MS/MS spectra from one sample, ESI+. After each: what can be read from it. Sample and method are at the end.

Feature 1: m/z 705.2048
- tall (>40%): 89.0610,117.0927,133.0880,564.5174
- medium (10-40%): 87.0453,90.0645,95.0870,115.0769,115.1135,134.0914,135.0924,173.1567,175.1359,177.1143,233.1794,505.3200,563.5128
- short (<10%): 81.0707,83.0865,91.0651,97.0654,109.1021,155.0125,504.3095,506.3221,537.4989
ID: By mass alone: 135.0924 C8H11N2+, 97.0654 C6H9O+. RT = 11.5 min

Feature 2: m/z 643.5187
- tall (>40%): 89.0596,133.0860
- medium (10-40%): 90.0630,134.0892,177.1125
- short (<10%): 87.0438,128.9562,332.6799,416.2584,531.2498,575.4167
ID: C33H72NO10+; most likely C33H68O10 as [M+NH4]+. No structure assigned. The selected precursor is its M+1 isotope peak. RT = 11.8 min

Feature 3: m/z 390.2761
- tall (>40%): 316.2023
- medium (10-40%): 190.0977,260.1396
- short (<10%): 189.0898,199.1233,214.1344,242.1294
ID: Tentative formulas, best first: C22H36N3O3+ (score 0.75, explains 89%). Top candidate: [M+H]+ of C22H35N3O3. Assuming C22H36N3O3+: assigned ions: 316.2023 C18H26N3O2+, 260.1396 C14H18N3O2+, 214.1344 C13H16N3+, 199.1233 C13H15N2+, 190.0977 C10H12N3O+. RT = 10.3 min

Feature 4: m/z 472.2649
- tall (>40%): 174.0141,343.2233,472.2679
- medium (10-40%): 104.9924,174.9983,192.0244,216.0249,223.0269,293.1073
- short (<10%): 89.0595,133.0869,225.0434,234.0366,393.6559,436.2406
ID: Losses from the precursor: C5H7NO3 to 343.2233. By mass alone: 89.0595 C4H9O2+. RT = 10.3 min

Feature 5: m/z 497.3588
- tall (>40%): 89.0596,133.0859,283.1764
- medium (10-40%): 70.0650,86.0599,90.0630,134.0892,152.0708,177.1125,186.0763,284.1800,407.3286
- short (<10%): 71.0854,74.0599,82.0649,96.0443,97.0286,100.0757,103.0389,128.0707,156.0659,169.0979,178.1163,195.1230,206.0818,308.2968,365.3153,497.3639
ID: Best ion formula, uncertain: C27H49N2O6+. Another ion of the same compound would help confirm this. RT = 10.6 min.
Peak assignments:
497.3639 C27H49N2O6+ precursor
407.3286 C24H43N2O3+ (C3H6O3 lost)
365.3153 C22H41N2O2+
206.0818 C11H12NO3+
195.1230 C8H19O5+
186.0763 C8H12NO4+
169.0979 C8H13N2O2+
156.0659 C7H10NO3+
152.0708 C8H10NO2+
128.0707 C6H10NO2+
103.0389 C4H7O3+
100.0757 C5H10NO+
97.0286 C5H5O2+
96.0443 C5H6NO+
86.0599 C4H8NO+
82.0649 C5H8N+
74.0599 C3H8NO+
71.0854 C5H11+
70.0650 C4H8N+

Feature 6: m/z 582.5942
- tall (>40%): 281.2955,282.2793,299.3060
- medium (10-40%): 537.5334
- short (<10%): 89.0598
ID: Tentatively N-[2-(hexadecanoylamino)ethyl]octadecanamide, CCCCCCCCCCCCCCCCCC(=O)NCCNC(=O)CCCCCCCCCCCCCCC or a related isomer (C36H72N2O2, [M+NH4]+). RT = 13.3 min.
Peak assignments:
537.5334 C34H69N2O2+ (C2H7N lost)
299.3060 C18H39N2O+
282.2793 C18H36NO+
281.2955 C18H37N2+
Ranked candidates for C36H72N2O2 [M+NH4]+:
N-[2-(hexadecanoylamino)ethyl]octadecanamide, CCCCCCCCCCCCCCCCCC(=O)NCCNC(=O)CCCCCCCCCCCCCCC: 0.65
not listed: 0.35

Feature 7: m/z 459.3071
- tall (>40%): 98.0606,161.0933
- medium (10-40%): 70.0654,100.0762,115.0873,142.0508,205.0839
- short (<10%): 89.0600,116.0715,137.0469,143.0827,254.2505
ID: By mass alone: 115.0873 C5H11N2O+, 100.0762 C5H10NO+, 98.0606 C5H8NO+, 70.0654 C4H8N+. RT = 10.1 min

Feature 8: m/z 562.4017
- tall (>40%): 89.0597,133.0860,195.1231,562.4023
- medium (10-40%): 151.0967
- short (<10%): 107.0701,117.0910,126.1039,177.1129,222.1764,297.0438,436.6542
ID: By mass alone: 133.0860 C6H13O3+, 117.0910 C6H13O2+, 107.0701 C4H11O3+, 89.0597 C4H9O2+. RT = 13.3 min

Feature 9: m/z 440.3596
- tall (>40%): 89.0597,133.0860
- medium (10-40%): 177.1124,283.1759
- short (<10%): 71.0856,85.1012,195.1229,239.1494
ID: Tentatively CCCCCCCCCCOCCOCCOCCOCCOCCOCCO or a related isomer (C22H46O7, [M+NH4]+). Class: Organooxygen compounds. RT = 10.2 min.
Peak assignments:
283.1759 C12H27O7+
239.1494 C10H23O6+
195.1229 C8H19O5+
177.1124 C8H17O4+
133.0860 C6H13O3+
89.0597 C4H9O2+
85.1012 C6H13+
71.0856 C5H11+
Ranked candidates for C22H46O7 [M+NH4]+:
CCCCCCCCCCOCCOCCOCCOCCOCCOCCO: 0.62
CC(C)CCCCCCCOCCOCCOCCOCCOCCOCCO: 0.06
not listed: 0.32

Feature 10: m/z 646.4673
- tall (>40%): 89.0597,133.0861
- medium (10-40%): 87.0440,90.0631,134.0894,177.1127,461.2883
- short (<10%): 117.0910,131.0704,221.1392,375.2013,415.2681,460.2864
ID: By mass alone: 133.0861 C6H13O3+, 89.0597 C4H9O2+, 87.0440 C4H7O2+. RT = 12.9 min

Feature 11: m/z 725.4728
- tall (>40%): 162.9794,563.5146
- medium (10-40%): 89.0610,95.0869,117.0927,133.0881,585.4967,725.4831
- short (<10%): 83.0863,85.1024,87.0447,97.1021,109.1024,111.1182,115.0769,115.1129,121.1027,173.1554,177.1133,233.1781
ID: By mass alone: 87.0447 C4H7O2+, 83.0863 C6H11+. RT = 12.6 min

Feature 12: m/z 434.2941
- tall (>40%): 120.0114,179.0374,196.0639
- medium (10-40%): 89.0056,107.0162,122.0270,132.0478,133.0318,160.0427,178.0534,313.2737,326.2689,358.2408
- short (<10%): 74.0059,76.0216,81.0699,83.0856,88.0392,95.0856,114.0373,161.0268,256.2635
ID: Tentatively CCCCCCCCCCCCCCCC(=O)NC(CSCC(O)CO)C(=O)O or a related isomer (C22H43NO5S, [M+H]+). Class: Carboxylic acids and derivatives. RT = 10.6 min.
Peak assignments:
358.2408 C19H36NO3S+ (C3H8O2 lost)
326.2689 C19H36NO3+
313.2737 C19H37O3+
256.2635 C16H34NO+
196.0639 C6H14NO4S+
179.0374 C6H11O4S+
178.0534 C6H12NO3S+
161.0268 C6H9O3S+
160.0427 C6H10NO2S+
133.0318 C5H9O2S+
132.0478 C5H10NOS+
122.0270 C3H8NO2S+
120.0114 C3H6NO2S+
114.0373 C5H8NS+
107.0162 C3H7O2S+
95.0856 C7H11+
89.0056 C3H5OS+
88.0392 C3H6NO2+
83.0856 C6H11+
81.0699 C6H9+
76.0216 C2H6NS+
74.0059 C2H4NS+
Ranked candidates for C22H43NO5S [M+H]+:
CCCCCCCCCCCCCCCC(=O)NC(CSCC(O)CO)C(=O)O: 0.51
CCCCCCCCCCCCCCCC(=O)NC(CSC(CO)CO)C(=O)O: 0.09
not listed: 0.40

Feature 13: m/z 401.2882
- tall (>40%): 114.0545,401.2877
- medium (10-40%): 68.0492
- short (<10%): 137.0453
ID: By mass alone: 114.0545 C5H8NO2+, 68.0492 C4H6N+. RT = 10.2 min

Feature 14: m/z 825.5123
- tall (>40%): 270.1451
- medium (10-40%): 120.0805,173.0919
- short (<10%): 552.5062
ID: By mass alone: 173.0919 C7H13N2O3+, 120.0805 C8H10N+. RT = 11.0 min

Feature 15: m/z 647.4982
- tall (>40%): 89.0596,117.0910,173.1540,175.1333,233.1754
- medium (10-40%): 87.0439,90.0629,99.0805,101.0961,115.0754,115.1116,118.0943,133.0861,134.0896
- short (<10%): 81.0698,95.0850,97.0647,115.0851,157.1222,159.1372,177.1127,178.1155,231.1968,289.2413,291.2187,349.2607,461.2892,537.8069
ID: By mass alone: 173.1540 C10H21O2+, 157.1222 C9H17O2+, 133.0861 C6H13O3+, 117.0910 C6H13O2+, 115.1116 C7H15O+, 115.0754 C6H11O2+, 101.0961 C6H13O+, 99.0805 C6H11O+, 97.0647 C6H9O+, 95.0850 C7H11+, 89.0596 C4H9O2+, 87.0439 C4H7O2+, 81.0698 C6H9+. RT = 12.9 min

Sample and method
Organism: Burkholderia
MS platform: Orbitrap ID-X
Study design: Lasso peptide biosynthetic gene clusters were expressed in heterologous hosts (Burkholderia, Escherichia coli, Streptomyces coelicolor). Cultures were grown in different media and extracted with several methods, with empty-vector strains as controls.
Medium: M20
Extract: butanol
Method: Orbitrap ID-X LC-MS/MS
Title: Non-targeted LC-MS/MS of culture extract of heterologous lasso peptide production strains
